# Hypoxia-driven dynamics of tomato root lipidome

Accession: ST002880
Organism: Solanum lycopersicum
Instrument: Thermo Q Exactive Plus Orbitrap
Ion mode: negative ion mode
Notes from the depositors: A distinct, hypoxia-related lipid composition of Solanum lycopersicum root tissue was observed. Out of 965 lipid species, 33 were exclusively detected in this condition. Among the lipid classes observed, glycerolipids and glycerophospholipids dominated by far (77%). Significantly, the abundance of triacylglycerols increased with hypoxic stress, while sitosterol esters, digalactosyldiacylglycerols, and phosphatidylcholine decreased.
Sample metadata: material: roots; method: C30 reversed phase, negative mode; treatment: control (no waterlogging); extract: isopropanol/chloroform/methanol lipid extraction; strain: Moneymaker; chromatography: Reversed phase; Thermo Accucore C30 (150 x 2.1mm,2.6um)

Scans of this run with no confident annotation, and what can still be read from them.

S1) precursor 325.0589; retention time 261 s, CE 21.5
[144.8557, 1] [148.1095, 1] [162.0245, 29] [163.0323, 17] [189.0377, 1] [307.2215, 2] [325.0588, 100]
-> The ion at 162.0245 would be the monomer if this is a proton-bound dimer. Candidate ion formulas, none certain: C17H19Cl2S- 0.32.

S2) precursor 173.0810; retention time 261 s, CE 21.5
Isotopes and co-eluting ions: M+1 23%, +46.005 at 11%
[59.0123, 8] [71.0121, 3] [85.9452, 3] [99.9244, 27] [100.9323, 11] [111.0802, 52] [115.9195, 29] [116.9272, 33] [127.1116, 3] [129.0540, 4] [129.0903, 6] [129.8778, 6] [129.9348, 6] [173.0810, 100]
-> Reads as inorganic or metal-containing ion. Confidence 0.80.

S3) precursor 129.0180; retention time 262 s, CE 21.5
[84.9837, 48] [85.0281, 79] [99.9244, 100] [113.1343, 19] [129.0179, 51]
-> Reads as inorganic or metal-containing ion. This scan alone may not settle the call. Confidence 0.78. The spectrum may be mixed.
